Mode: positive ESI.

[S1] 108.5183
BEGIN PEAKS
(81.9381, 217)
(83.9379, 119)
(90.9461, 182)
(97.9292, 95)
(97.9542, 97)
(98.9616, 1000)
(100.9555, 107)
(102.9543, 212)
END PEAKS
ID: Reads as inorganic or metal-containing ion. Eluted at 731 s.

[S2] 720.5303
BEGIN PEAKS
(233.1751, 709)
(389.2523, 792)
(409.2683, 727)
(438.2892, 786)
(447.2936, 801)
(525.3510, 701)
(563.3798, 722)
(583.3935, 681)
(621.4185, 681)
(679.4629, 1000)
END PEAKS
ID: Unassigned. Eluted at 655 s.

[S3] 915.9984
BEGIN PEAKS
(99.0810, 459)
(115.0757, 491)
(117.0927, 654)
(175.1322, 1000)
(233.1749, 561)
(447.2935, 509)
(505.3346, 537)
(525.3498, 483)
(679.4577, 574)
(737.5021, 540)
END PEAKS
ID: Low-mass fragments fit 115.0757 C6H11O2+, 99.0810 C6H11O+. Eluted at 573 s.

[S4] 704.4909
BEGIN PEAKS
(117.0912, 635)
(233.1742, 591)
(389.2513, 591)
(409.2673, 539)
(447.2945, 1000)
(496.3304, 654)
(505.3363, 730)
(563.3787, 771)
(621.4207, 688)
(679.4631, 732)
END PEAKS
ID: Low-mass fragments fit 117.0912 C6H13O2+. Eluted at 628 s.

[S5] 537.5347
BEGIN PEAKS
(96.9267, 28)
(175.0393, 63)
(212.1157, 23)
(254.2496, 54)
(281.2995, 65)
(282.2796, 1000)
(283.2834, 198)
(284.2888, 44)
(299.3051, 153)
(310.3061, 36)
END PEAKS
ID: Likely formula C34H68N2O2 ([M+H]+, ion C34H69N2O2+). This scan alone may not settle the call. Eluted at 669 s.
Candidates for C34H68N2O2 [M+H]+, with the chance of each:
- N-[2-(hexadecanoylamino)ethyl]hexadecanamide, CCCCCCCCCCCCCCCC(=O)NCCNC(=O)CCCCCCCCCCCCCCC (0.45)
- not listed (0.55)
Annotated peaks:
- 299.3051 C18H39N2O+
- 282.2796 C18H36NO+

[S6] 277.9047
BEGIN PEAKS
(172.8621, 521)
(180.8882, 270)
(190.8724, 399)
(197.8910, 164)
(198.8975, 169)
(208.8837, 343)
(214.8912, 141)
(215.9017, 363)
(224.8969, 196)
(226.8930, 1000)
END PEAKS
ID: Reads as inorganic or metal-containing ion. Eluted at 748 s.

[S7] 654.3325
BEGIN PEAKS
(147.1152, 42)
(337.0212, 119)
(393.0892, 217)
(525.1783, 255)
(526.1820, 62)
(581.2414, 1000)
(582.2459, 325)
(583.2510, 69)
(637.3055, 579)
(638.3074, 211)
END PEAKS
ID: Tentative composition C33H54NO8P2+. The call may need more than this one scan. Eluted at 487 s.
Annotated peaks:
- 637.3055 C33H51O8P2+
- 581.2414 C29H43O8P2+
- 525.1783 C25H35O8P2+
- 393.0892 C18H21NO5P2+•

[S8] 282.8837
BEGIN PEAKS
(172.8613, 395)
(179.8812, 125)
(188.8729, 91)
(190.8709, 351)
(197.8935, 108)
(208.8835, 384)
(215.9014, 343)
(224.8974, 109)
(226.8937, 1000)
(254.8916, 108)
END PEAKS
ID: Reads as inorganic or metal-containing ion. Eluted at 744 s.

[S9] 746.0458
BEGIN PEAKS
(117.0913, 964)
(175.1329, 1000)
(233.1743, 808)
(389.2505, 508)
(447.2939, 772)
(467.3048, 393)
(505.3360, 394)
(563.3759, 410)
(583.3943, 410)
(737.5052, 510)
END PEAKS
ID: Low-mass fragments fit 117.0913 C6H13O2+. Eluted at 710 s.

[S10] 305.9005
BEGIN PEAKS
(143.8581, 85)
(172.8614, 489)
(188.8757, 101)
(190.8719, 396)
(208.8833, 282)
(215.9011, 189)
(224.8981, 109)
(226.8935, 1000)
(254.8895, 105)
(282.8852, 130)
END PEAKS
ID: Reads as inorganic or metal-containing ion. Eluted at 743 s.

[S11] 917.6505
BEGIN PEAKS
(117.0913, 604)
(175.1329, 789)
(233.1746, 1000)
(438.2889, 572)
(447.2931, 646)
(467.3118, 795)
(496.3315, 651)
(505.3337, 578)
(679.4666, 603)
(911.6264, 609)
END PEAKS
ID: Low-mass fragments fit 117.0913 C6H13O2+. Eluted at 580 s.

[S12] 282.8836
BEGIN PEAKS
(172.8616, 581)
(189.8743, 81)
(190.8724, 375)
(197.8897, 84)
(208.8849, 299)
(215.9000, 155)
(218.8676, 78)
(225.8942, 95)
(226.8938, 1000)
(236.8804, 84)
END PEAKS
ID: Reads as inorganic or metal-containing ion. Eluted at 748 s.

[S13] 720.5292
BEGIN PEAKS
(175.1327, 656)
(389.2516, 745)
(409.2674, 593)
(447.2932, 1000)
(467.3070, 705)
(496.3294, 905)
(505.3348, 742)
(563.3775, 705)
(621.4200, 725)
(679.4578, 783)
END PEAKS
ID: No annotation. Eluted at 654 s.

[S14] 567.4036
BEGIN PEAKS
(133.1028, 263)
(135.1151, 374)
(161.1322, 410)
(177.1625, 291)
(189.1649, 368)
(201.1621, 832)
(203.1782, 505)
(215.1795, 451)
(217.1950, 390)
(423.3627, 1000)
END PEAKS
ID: Tentative composition C36H55O5+. This scan alone may not settle the call. Eluted at 469 s.

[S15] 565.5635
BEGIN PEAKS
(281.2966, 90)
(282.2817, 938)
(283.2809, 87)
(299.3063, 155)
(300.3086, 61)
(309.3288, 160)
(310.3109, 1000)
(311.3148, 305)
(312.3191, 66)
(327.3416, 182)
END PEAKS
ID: Composition C36H73N2O2+; not identified further. This scan alone may not settle the call. Eluted at 535 s.

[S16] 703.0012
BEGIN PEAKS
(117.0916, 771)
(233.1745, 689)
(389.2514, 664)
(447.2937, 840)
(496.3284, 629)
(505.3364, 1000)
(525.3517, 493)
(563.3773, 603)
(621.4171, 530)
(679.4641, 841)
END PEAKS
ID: Low-mass fragments fit 117.0916 C6H13O2+. Eluted at 625 s.

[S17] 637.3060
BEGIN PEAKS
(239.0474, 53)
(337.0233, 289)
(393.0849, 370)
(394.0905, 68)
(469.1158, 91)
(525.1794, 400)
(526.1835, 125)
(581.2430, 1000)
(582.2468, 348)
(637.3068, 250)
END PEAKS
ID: Tentative composition C33H51O8P2+. Eluted at 486 s.
Candidates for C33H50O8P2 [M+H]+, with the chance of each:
- CC(C)(C)c1ccc(OP2(=O)OCC3(CO2)COP(=O)(Oc2ccc(C(C)(C)C)cc2C(C)(C)C)OC3)c(C(C)(C)C)c1 (0.47)
- not listed (0.53)
Annotated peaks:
- 637.3068 precursor
- 581.2430 C29H43O8P2+
- 525.1794 C25H35O8P2+
- 393.0849 C15H23O8P2+
- 337.0233 C11H15O8P2+
- 239.0474 C11H12O4P+

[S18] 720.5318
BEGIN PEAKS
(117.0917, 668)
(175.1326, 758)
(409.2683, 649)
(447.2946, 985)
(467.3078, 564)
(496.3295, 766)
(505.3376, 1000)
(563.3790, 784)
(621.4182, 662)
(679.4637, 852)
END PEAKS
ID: Low-mass fragments fit 117.0917 C6H13O2+. Eluted at 700 s.

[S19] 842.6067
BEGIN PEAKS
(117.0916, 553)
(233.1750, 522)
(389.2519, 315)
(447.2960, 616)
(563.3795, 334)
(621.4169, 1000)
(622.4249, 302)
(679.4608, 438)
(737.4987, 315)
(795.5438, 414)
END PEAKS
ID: Low-mass fragments fit 117.0916 C6H13O2+. Eluted at 570 s.

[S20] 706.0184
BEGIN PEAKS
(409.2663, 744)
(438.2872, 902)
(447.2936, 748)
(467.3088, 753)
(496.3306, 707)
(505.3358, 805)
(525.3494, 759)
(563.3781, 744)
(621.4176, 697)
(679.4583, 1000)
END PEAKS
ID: Unassigned. Eluted at 615 s.

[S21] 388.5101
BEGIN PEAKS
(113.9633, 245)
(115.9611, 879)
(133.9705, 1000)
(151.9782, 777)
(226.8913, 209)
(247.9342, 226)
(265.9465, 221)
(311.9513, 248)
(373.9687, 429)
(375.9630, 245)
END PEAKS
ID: Reads as inorganic or metal-containing ion. Eluted at 746 s.

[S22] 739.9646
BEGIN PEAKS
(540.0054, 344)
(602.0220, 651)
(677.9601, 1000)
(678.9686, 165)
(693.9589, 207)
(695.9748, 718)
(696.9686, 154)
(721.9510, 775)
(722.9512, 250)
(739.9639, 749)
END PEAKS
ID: Neutral losses: CO2 to 695.9748, CH2O2 to 693.9589. Eluted at 749 s.

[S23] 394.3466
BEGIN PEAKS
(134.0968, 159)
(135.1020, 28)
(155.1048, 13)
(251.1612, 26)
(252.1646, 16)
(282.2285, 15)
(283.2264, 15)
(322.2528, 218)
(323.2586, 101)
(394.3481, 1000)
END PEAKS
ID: Likely DODPA, CC(C)(C)CC(C)(C)c1ccc(Nc2ccc(C(C)(C)CC(C)(C)C)cc2)cc1 (C28H43N, [M+H]+). This scan alone may not settle the call. Eluted at 582 s.
Candidates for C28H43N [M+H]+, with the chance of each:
- DODPA, CC(C)(C)CC(C)(C)c1ccc(Nc2ccc(C(C)(C)CC(C)(C)C)cc2)cc1 (0.72)
- CCC(C)CC(C)(C)c1ccc(Nc2ccc(C(C)(C)CC(C)(C)C)cc2)cc1 (0.05)
- not listed (0.23)
Annotated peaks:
- 394.3481 precursor
- 322.2528 C23H32N+ (piece *C(C)(C)c1ccc(Nc2ccc(C(C)(C)CC(C)(C)C)cc2)cc1)
- 134.0968 C9H12N+

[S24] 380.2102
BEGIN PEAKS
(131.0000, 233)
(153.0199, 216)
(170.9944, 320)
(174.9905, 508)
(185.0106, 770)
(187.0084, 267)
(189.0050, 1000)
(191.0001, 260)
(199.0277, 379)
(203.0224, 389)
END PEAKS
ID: Reads as metal adduct ion. Eluted at 500 s.

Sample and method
Species: Mus musculus
Mass spectrometer: impact
This injection: material: caecum tissue; health: healthy; extract: methanol-water (1:1); method: C18 RP-UHPLC, Bruker Maxis Impact, positive ESI
Dataset: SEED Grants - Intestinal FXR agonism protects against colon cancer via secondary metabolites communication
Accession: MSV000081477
